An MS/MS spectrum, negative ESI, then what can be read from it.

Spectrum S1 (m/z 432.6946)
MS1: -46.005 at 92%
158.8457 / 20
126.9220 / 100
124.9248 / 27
Reads as inorganic or metal-containing ion. A better scan would help confirm this. RT 6.5 min.

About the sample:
Species: Asparagopsis taxiformis
Mass spectrometer: Bruker timsTOF
This injection: time: Fall; material: gametophyte thalli; sampling year: 2021; fractiontype: B'; sample source: sample
Study: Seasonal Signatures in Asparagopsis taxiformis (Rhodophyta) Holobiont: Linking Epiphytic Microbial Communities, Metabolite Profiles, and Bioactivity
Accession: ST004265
